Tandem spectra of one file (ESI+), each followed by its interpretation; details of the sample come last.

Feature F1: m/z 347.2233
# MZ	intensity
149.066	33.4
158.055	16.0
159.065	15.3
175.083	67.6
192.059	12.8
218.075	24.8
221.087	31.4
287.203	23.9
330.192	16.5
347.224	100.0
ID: Mass differences fit C2H4O2 to 287.203. No confident formula. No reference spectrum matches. RT = 428 s

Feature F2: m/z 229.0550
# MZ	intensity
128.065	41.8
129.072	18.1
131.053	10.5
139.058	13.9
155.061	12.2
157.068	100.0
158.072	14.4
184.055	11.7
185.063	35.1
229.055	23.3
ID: Ranked ion formulas (unconfirmed): C10H13O4S+ 0.51. The first would be C10H12O4S as [M+H]+. Under C10H13O4S+: peaks explained: 185.063 C9H13O2S+, 157.068 C8H13OS+, 139.058 C8H11S+, 131.053 C6H11OS+, 129.072 C7H13S+. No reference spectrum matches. RT = 303 s

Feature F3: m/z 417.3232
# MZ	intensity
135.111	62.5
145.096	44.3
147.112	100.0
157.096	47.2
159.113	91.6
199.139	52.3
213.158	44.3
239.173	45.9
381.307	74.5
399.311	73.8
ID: Mass differences fit H2O to 399.311. By mass alone: 145.096 C6H13N2O2+. No confident formula. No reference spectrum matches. RT = 436 s

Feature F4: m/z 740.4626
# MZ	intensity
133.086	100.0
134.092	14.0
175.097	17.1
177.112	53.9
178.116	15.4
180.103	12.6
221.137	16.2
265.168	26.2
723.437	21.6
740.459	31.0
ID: Ion formula probably C32H70NO17+. Class: Organooxygen compounds. (p = 0.77). RT = 265 s.
Assigned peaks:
133.086 = C6H13O3+
175.097 = C8H15O4+
177.112 = C8H17O4+
180.103 = C10H14NO2+
221.137 = C10H21O5+
723.437 = C32H67O17+ loss of NH3
740.459 = precursor

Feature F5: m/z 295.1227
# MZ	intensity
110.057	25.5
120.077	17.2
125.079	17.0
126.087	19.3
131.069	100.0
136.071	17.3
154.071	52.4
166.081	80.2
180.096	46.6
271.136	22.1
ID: Mass differences fit C5H7NO3 to 166.081. No confident formula. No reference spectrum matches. RT = 447 s

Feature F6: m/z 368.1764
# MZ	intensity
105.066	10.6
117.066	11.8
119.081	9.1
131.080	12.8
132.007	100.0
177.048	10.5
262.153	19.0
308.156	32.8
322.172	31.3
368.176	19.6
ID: Mass differences fit CH2O2 to 322.172, C2H4O2 to 308.156. No confident formula. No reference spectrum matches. RT = 402 s

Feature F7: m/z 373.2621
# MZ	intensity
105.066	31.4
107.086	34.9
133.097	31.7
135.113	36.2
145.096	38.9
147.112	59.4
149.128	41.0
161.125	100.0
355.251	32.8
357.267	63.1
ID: Mass differences fit H2O to 355.251. By mass alone: 145.096 C6H13N2O2+. Ranked ion formulas (unconfirmed): C18H37N4O2S+ 0.09. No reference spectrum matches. RT = 452 s

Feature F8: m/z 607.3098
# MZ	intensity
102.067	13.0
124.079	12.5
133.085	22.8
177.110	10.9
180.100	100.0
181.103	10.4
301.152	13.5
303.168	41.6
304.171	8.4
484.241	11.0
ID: Ion C33H43N4O7+, likely [M+H]+ of C33H42N4O7; structure open. Class: Tetrapyrroles and derivatives. (p = 0.74). RT = 346 s.
Assigned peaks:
102.067 = C3H8N3O+
484.241 = C26H34N3O6+ loss of C7H9NO

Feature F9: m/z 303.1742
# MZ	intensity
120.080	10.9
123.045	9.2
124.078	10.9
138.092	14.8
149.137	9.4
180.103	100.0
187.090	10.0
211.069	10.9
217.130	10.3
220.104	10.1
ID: Ranked ion formulas (unconfirmed): C14H27N2O3S+ 0.25. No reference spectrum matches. RT = 287 s

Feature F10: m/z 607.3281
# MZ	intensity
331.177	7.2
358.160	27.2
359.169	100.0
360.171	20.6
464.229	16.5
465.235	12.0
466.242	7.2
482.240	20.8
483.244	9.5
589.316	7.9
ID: Ranked ion formulas (unconfirmed): C33H53O6P2+ 0.61; C37H43N4O4+ 0.13. The first would be C33H52O6P2 as [M+H]+. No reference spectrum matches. RT = 300 s

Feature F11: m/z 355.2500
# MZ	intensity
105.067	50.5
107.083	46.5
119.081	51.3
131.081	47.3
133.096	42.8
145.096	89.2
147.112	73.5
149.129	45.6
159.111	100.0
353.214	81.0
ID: Ion formula probably C20H35O5+. Much of the strong signal is not assigned to this ion. RT = 408 s

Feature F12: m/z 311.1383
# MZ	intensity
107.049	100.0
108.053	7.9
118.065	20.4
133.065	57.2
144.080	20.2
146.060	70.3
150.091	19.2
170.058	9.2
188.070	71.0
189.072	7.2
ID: Ion C18H19N2O3+, likely [M+H]+ of C18H18N2O3; structure open. (p = 0.96). RT = 259 s.
Assigned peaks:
107.049 = C7H7O+
118.065 = C8H8N+ loss of C10H11NO3
133.065 = C9H9O+ loss of C9H10N2O2
144.080 = C10H10N+ loss of C8H9NO3
146.060 = C9H8NO+ loss of C9H11NO2
150.091 = C9H12NO+ loss of C9H7NO2
188.070 = C11H10NO2+ loss of C7H9NO
Chance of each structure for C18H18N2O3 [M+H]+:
0.30 O=C(O)C(Cc1c[nH]c2ccccc12)NCc1ccc(O)cc1
0.70 something else

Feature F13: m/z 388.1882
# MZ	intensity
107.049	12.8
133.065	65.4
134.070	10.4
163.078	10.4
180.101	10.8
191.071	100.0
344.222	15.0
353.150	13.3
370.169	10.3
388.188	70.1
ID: Ion C20H26N3O5+, likely [M+H]+ of C20H25N3O5; structure open. (p = 0.80). RT = 272 s.
Assigned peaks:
107.049 = C7H7O+
133.065 = C9H9O+
180.101 = C10H14NO2+
191.071 = C11H11O3+ loss of C9H15N3O2
353.150 = C20H21N2O4+ loss of H2O + NH3
388.188 = precursor

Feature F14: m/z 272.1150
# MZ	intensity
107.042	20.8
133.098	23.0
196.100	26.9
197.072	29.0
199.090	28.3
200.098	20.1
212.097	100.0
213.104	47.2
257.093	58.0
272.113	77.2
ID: No confident formula. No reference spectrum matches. RT = 354 s

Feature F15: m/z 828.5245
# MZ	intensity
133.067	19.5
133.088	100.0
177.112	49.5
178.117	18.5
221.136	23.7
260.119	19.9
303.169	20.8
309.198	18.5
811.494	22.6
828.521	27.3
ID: Ion formula probably C36H78NO19+. A better scan would help confirm this. (p = 0.70). RT = 277 s.
Assigned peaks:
177.112 = C8H17O4+
811.494 = C36H75O19+ loss of NH3
828.521 = precursor

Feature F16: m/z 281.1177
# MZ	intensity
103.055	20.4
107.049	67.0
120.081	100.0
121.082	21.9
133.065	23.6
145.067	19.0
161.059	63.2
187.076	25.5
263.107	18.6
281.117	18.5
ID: Mass differences fit H2O to 263.107. No confident formula. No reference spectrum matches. RT = 268 s

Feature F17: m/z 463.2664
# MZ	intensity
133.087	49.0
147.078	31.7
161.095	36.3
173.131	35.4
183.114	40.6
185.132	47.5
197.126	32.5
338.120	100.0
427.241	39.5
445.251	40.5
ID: Ion formula probably C26H39O7+. A better scan would help confirm this. RT = 345 s

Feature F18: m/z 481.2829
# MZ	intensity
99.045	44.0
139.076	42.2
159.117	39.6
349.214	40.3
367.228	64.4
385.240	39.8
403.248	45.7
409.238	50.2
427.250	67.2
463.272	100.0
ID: Ion C26H41O8+, likely [M+H]+ of C26H40O8; structure open. A better scan would help confirm this. (p = 0.79). RT = 343 s.
Assigned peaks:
99.045 = C5H7O2+
139.076 = C8H11O2+
159.117 = C12H15+
349.214 = C24H29O2+ loss of C2H12O6
367.228 = C24H31O3+ loss of C2H10O5
385.240 = C24H33O4+ loss of C2H8O4
403.248 = C24H35O5+ loss of C2H6O3
409.238 = C26H33O4+ loss of H8O4
427.250 = C26H35O5+ loss of 3 H2O
463.272 = C26H39O7+ loss of H2O

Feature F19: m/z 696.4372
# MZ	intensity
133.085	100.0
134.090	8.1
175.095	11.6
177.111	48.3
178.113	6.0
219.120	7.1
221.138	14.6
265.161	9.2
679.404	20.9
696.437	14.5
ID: [M+NH4]+ of C30H62O16; best candidate, uncertain: HO-PEG15-OH, OCCOCCOCCOCCOCCOCCOCCOCCOCCOCCOCCOCCOCCOCCOCCO. Class: Organooxygen compounds. (p = 0.68). RT = 259 s.
Assigned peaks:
133.085 = C6H13O3+
175.095 = C8H15O4+
177.111 = C8H17O4+
221.138 = C10H21O5+
265.161 = C19H21O+
679.404 = C30H63O16+ loss of NH3
696.437 = precursor
Chance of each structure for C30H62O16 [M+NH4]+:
0.68 HO-PEG15-OH, OCCOCCOCCOCCOCCOCCOCCOCCOCCOCCOCCOCCOCCOCCOCCO
0.32 something else

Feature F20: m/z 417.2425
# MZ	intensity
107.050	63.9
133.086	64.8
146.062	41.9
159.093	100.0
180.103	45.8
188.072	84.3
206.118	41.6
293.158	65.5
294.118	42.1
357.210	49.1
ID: No confident formula. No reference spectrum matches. RT = 276 s

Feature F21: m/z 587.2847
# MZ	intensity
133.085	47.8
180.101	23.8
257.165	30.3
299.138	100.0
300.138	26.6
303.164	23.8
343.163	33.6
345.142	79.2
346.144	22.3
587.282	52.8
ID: Ion formula probably C33H39N4O6+. A better scan would help confirm this. (p = 0.71). RT = 412 s.
Assigned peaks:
180.101 = C10H14NO2+
257.165 = C16H21N2O+
303.164 = C12H23N4O5+
345.142 = C18H21N2O5+
587.282 = precursor
Chance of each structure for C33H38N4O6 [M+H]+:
0.09 CC=C1C(=Cc2[nH]c(C=c3[nH]c(=CC4=NC(=O)C(CC)=C4C)c(C)c3CCC(=O)O)c(CCC(=O)O)c2C)N=C(O)C1C
0.07 CCC1=C(C)C(C=c2[nH]c(=Cc3[nH]c(C=C4NC(=O)C(C)=C4CC)c(C)c3CCC(=O)O)c(CCC(=O)O)c2C)=NC1=O
0.84 something else

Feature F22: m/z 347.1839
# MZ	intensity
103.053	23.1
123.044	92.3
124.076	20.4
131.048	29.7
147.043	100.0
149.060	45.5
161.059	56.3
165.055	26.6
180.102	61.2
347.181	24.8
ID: Ion formula probably C20H27O5+. (p = 0.80). RT = 262 s.
Assigned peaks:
103.053 = C8H7+
123.044 = C7H7O2+
131.048 = C9H7O+
147.043 = C9H7O2+
149.060 = C9H9O2+ loss of C11H18O3
161.059 = C10H9O2+ loss of C10H18O3
165.055 = C9H9O3+ loss of C11H18O2

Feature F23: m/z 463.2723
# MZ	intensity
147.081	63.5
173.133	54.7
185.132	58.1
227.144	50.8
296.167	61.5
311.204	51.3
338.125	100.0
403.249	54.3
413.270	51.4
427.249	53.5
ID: Ion formula probably C26H39O7+. A better scan would help confirm this. (p = 0.70). RT = 344 s.
Assigned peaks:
147.081 = C10H11O+
173.133 = C13H17+
185.132 = C14H17+
227.144 = C16H19O+
403.249 = C24H35O5+ loss of C2H4O2
427.249 = C26H35O5+ loss of 2 H2O

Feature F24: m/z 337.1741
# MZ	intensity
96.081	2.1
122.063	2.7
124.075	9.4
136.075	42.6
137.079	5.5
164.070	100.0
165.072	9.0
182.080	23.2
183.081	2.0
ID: Ranked ion formulas (unconfirmed): C17H25N2O5+ 0.21. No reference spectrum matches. RT = 255 s

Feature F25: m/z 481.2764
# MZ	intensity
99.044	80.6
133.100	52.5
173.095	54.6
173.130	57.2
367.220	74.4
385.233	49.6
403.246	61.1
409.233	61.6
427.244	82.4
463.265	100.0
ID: Ion C26H41O8+, likely [M+H]+ of C26H40O8; structure open. (p = 0.83). RT = 345 s.
Assigned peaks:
99.044 = C5H7O2+
133.100 = C10H13+
173.095 = C12H13O+
385.233 = C24H33O4+ loss of C2H8O4
403.246 = C24H35O5+ loss of C2H6O3
409.233 = C26H33O4+ loss of H8O4
427.244 = C26H35O5+ loss of 3 H2O
463.265 = C26H39O7+ loss of H2O

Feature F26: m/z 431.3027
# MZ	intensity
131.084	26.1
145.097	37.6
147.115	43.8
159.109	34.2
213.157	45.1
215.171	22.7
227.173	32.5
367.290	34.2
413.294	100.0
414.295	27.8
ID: Mass differences fit H2O to 413.294, CH2O2 + H2O to 367.290. No confident formula. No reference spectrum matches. RT = 455 s

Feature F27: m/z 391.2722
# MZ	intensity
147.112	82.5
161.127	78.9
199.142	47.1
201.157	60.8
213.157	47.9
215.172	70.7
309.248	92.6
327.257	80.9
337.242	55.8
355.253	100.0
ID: Mass differences fit 2 H2O to 355.253, 3 H2O to 337.242, CH2O2 + H2O to 327.257. No confident formula. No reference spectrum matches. RT = 452 s

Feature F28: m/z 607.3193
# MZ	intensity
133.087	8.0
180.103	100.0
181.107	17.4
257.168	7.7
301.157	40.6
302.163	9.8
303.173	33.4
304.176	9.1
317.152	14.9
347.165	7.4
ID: Ion C33H43N4O7+, likely [M+H]+ of C33H42N4O7; structure open. Class: Tetrapyrroles and derivatives. (p = 0.84). RT = 342 s.
Assigned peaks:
180.103 = C10H14NO2+
257.168 = C16H21N2O+
347.165 = C23H23O3+

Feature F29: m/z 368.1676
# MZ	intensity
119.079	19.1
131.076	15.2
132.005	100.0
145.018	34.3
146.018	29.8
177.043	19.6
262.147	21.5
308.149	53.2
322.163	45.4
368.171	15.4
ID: Mass differences fit CH2O2 to 322.163, C2H4O2 to 308.149. No confident formula. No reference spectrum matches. RT = 394 s

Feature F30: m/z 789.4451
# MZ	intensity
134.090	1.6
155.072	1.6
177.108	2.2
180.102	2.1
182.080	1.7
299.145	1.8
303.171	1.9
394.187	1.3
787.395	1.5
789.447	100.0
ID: Ion formula probably C34H70NaO18+. This ion alone may not settle the call. (p = 0.67). RT = 270 s.
Assigned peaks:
155.072 = C8H11O3+
789.447 = precursor

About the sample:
Organism: Homo sapiens
Instrument: maXis
Study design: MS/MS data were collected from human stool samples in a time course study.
Material: stool
Method: maXis instrument, MS/MS
Dataset: Human Stool Study from Human Stool
